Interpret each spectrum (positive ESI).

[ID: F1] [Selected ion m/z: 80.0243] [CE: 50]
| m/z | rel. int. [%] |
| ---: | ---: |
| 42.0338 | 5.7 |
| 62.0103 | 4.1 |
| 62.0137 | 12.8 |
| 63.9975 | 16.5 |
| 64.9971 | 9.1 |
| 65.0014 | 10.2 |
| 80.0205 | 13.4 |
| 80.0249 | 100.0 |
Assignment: Ion formula C2H7OS+; adduct and structure open. The selected precursor is its M+1 isotope peak. Eluted at 1.2 min.

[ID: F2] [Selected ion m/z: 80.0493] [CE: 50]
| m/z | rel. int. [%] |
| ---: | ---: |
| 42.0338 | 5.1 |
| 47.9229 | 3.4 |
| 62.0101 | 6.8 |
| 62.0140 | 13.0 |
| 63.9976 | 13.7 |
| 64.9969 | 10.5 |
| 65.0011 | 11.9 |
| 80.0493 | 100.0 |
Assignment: Tentative composition C5H6N+. The spectrum may be mixed. Eluted at 1.2 min.

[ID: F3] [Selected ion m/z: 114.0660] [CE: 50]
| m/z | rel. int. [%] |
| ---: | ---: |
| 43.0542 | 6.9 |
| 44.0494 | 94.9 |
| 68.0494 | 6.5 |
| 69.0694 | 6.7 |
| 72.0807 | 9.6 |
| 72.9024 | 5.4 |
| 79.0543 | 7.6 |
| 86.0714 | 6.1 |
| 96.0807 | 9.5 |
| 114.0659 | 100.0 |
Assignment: Tentatively Creatinine, CN1CC(=O)NC1=N or a related isomer (C4H7N3O, [M+H]+). Estimated probability 0.67. The spectrum may be mixed. Eluted at 1.2 min.
Assigned peaks: 43.0542 C3H7+ (loss of CHN3O) | 44.0494 C2H6N+ (loss of C2H2N2O) | 86.0714 C3H8N3+ (loss of CO) | 114.0659 C4H8N3O+ (precursor)
Ranked candidates for C4H7N3O [M+H]+: Creatinine, CN1CC(=O)NC1=N: 33% | other: 67%

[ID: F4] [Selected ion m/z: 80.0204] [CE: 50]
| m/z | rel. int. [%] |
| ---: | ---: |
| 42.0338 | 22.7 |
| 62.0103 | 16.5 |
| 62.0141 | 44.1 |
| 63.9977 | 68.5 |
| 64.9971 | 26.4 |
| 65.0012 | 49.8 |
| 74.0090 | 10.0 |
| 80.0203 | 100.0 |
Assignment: No formula scored well. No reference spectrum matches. The spectrum may be mixed. Eluted at 1.2 min.

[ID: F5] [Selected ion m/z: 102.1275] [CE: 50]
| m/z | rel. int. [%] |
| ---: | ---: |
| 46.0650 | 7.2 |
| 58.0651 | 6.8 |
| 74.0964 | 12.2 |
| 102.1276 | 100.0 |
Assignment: Tentatively Triethylamine, CCN(CC)CC or a related isomer (C6H15N, [M+H]+). Estimated probability 0.51. Eluted at 1.2 min.
Assigned peaks: 46.0650 C2H8N+ (loss of C4H8) | 58.0651 C3H8N+ (loss of C3H8) | 74.0964 C4H12N+ (loss of C2H4) | 102.1276 C6H16N+ (precursor)
Ranked candidates for C6H15N [M+H]+: Triethylamine, CCN(CC)CC: 48% | other: 52%

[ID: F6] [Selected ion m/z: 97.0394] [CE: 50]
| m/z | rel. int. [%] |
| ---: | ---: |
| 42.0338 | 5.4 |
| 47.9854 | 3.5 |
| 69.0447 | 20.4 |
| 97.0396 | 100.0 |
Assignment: Ion C4H5N2O+, likely [M+H]+ of C4H4N2O; structure open. Estimated probability 0.88. Eluted at 1.2 min.
Assigned peaks: 42.0338 C2H4N+ (loss of C2HNO) | 69.0447 C3H5N2+ (loss of CO) | 97.0396 C4H5N2O+ (precursor)
Ranked candidates for C4H4N2O [M+H]+: Pyrimidone, Oc1ncccn1: 32% | other: 68%

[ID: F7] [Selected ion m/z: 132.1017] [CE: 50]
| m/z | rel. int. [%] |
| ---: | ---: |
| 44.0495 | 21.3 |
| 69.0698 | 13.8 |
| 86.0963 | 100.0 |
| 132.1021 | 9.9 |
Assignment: Likely Leucine, CC(C)CC(N)C(=O)O or a close isomer (C6H13NO2, [M+H]+). Estimated probability 0.82. Eluted at 1.2 min.
Assigned peaks: 44.0495 C2H6N+ (loss of C4H8O2) | 69.0698 C5H9+ (loss of CH5NO2) | 86.0963 C5H12N+ (loss of CH2O2) | 132.1021 C6H14NO2+ (precursor)
Ranked candidates for C6H13NO2 [M+H]+: Leucine, CC(C)CC(N)C(=O)O: 82% | other: 18%

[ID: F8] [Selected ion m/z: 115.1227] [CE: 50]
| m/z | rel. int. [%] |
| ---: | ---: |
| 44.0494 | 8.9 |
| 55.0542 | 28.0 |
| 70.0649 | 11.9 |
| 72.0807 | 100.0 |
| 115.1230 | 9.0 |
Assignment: Ion C6H15N2+, likely [M+H]+ of C6H14N2; structure open. Estimated probability 0.74. Eluted at 1.2 min.
Assigned peaks: 44.0494 C2H6N+ (loss of C4H9N) | 55.0542 C4H7+ (loss of C2H8N2) | 70.0649 C4H8N+ (loss of C2H7N) | 72.0807 C4H10N+ (loss of C2H5N) | 115.1230 C6H15N2+ (precursor)
Ranked candidates for C6H14N2 [M+H]+: 2,4,5-trimethylimidazolidine, CC1NC(C)C(C)N1: 5% | 2-methyl-1,3-diazepane, CC1NCCCCN1: 4% | N'-ethenylbutane-1,4-diamine, C=CNCCCCN: 4% | 2-(aziridin-1-yl)-2-methylpropan-1-amine, CC(C)(CN)N1CC1: 3% | other: 84%

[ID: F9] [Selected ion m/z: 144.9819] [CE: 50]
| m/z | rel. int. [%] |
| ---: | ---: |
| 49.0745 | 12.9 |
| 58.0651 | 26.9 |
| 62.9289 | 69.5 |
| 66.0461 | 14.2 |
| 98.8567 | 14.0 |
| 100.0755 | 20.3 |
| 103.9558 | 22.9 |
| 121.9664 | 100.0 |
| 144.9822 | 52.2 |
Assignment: Reads as inorganic or metal-containing ion. A better scan would help confirm this. Estimated probability 0.78. Eluted at 1.2 min.

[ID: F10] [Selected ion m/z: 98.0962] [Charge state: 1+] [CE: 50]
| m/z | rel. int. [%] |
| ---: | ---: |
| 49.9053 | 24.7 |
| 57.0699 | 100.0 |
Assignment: Ion formula C6H12N+; adduct and structure open. A better scan would help confirm this. Estimated probability 0.97. Eluted at 1.2 min.
Assigned peaks: 57.0699 C4H9+ (loss of C2H3N)

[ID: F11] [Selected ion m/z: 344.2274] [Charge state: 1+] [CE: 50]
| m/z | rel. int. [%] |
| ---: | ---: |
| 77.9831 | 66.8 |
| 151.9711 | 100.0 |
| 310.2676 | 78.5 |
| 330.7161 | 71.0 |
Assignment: Tentative composition C14H34NO8+. A better scan would help confirm this. Some main peaks are unassigned, so the spectrum may be mixed. Eluted at 1.2 min.

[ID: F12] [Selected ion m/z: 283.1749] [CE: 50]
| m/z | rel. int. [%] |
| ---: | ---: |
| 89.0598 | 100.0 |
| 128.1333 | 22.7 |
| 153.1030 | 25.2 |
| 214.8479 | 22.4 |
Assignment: Tentative composition C12H27O7+. Estimated probability 0.64. Eluted at 1.2 min.
Assigned peaks: 89.0598 C4H9O2+
Ranked candidates for C12H26O7 [M+H]+: Hexaethylene glycol, OCCOCCOCCOCCOCCOCCO: 43% | other: 57%

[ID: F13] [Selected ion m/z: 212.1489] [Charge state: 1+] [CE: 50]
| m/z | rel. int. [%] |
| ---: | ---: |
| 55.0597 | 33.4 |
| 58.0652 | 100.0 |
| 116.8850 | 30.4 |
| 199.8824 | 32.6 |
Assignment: Tentative composition C8H22NO5+. Estimated probability 0.60. Eluted at 1.2 min.
Assigned peaks: 58.0652 C3H8N+

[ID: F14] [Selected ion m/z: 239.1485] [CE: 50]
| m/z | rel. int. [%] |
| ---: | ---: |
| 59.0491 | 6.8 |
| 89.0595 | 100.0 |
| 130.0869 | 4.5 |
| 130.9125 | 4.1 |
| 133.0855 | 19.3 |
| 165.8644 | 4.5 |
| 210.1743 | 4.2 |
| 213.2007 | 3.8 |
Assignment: Likely pentaethylene glycol, OCCOCCOCCOCCOCCO (C10H22O6, [M+H]+). Estimated probability 0.87. Eluted at 1.1 min.
Assigned peaks: 59.0491 C3H7O+ | 89.0595 C4H9O2+ (piece *CCOCCO) | 133.0855 C6H13O3+ (piece *CCOCCOCCO)
Ranked candidates for C10H22O6 [M+H]+: pentaethylene glycol, OCCOCCOCCOCCOCCO: 87% | other: 13%

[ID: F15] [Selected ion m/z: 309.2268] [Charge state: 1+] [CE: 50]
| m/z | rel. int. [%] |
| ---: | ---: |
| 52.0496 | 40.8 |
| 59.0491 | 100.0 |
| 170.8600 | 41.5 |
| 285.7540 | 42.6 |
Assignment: Ion formula C15H33O6+; adduct and structure open. A better scan would help confirm this. Some main peaks are unassigned, so the spectrum may be mixed. Eluted at 1.2 min.

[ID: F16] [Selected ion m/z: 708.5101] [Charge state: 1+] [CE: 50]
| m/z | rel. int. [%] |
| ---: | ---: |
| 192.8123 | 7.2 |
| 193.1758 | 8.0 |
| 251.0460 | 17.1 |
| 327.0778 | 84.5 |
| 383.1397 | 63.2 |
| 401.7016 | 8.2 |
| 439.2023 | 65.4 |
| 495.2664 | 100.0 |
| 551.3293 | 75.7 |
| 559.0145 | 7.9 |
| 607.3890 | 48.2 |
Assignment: Formula candidates: C44H71NO4P+ 0.42. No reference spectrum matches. Eluted at 1.2 min.

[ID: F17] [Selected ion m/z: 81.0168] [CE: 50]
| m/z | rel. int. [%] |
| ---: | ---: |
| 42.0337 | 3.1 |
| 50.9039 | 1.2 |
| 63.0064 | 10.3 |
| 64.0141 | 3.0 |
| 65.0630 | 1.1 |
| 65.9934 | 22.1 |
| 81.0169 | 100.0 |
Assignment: Mass differences fit H2O to 63.0064. Low-mass fragments fit 42.0337 C2H4N+. No formula scored well. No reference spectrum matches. Eluted at 1.2 min.

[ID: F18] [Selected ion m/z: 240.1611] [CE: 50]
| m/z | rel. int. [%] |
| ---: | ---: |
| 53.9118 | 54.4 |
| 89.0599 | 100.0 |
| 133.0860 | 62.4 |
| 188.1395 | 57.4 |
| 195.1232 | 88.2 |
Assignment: Tentative composition C10H24NO5+. The selected precursor is its M+2 isotope peak. Estimated probability 0.84. The spectrum may be mixed. Eluted at 1.2 min.

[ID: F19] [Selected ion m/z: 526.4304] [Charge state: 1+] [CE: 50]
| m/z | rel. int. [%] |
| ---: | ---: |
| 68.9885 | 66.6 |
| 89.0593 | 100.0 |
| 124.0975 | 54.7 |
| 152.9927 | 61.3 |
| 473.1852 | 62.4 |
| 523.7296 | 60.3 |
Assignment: Tentative composition C27H60NO8+. A better scan would help confirm this. Some main peaks are unassigned, so the spectrum may be mixed. Eluted at 1.2 min.

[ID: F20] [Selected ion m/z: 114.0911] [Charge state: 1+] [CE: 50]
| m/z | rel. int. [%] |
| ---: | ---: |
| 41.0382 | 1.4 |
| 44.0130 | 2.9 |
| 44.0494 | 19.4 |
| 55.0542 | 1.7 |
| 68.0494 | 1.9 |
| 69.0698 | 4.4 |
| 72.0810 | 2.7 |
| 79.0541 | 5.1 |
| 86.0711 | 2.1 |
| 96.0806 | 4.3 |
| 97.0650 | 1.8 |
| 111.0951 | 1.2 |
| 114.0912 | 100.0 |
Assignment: Likely Caprolactam, OC1=NCCCCC1 (C6H11NO, [M+H]+). Likely class: Lactams. Estimated probability 0.79. Eluted at 1.1 min.
Assigned peaks: 41.0382 C3H5+ (loss of C3H7NO) | 44.0130 CH2NO+ (loss of C5H10) | 44.0494 C2H6N+ (loss of C4H6O) | 55.0542 C4H7+ (loss of C2H5NO) | 68.0494 C4H6N+ (loss of C2H6O) | 69.0698 C5H9+ (loss of CH3NO) | 72.0810 C4H10N+ (loss of C2H2O) | 79.0541 C6H7+ (loss of H2O + NH3) | 96.0806 C6H10N+ (loss of H2O) | 97.0650 C6H9O+ (loss of NH3) | 114.0912 C6H12NO+ (precursor)
Ranked candidates for C6H11NO [M+H]+: Caprolactam, OC1=NCCCCC1: 79% | Cyclohexanone oxime, ON=C1CCCCC1: 9% | other: 12%

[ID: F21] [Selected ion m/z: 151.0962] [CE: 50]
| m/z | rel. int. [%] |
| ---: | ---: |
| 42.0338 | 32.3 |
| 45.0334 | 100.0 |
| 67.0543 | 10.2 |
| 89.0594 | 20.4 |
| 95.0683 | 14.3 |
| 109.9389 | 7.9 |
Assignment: [M+H]+ of C6H14O4; best candidate, uncertain: Triethylene glycol, OCCOCCOCCO. Estimated probability 0.53. Eluted at 1.2 min.
Assigned peaks: 45.0334 C2H5O+ | 67.0543 C5H7+ (loss of CH8O4) | 89.0594 C4H9O2+ (loss of C2H6O2)
Ranked candidates for C6H14O4 [M+H]+: Triethylene glycol, OCCOCCOCCO: 53% | other: 47%

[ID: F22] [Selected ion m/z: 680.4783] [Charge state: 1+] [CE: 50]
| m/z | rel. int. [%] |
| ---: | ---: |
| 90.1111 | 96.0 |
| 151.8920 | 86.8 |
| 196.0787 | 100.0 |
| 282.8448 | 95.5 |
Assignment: Tentative composition C42H67NO4P+. This ion alone may not settle the call. Some main peaks are unassigned, so the spectrum may be mixed. Eluted at 1.2 min.

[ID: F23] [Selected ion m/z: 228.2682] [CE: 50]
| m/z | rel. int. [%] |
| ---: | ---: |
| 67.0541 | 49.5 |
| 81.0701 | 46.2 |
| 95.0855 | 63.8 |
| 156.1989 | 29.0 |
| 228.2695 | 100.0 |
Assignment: Ion formula C15H34N+; adduct and structure open. The spectrum may be mixed. Eluted at 1.2 min.

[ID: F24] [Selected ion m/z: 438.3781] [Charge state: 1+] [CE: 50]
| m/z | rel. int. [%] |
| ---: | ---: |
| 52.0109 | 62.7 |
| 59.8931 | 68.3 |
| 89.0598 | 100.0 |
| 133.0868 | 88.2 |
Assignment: Ion C23H52NO6+, likely [M+NH4]+ of C23H48O6; structure open. Likely class: Organooxygen compounds. A better scan would help confirm this. Estimated probability 0.90. Eluted at 1.2 min.
Ranked candidates for C23H48O6 [M+NH4]+: 2-[2-[2-[2-(2-tridecoxyethoxy)ethoxy]ethoxy]ethoxy]ethanol, CCCCCCCCCCCCCOCCOCCOCCOCCOCCO: 25% | other: 75%

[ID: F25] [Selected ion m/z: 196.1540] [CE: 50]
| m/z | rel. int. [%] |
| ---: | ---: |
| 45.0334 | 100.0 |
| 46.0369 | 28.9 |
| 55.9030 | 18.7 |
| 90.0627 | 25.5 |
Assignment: [M+NH4]+ of C8H18O4; best candidate, uncertain: 2-[2-(2-Ethoxyethoxy)ethoxy]ethanol, CCOCCOCCOCCO. A better scan would help confirm this. Estimated probability 0.51. The spectrum may be mixed. Eluted at 1.2 min.
Assigned peaks: 45.0334 C2H5O+
Ranked candidates for C8H18O4 [M+NH4]+: 2-[2-(2-Ethoxyethoxy)ethoxy]ethanol, CCOCCOCCOCCO: 51% | other: 49%

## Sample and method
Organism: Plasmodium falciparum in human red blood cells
Acquired on: Thermo Orbitrap Exploris 240
Material: red blood cells
Dose: 41 µM
Time: 12 h
Strain: PfD7-GFP
Health: infected
This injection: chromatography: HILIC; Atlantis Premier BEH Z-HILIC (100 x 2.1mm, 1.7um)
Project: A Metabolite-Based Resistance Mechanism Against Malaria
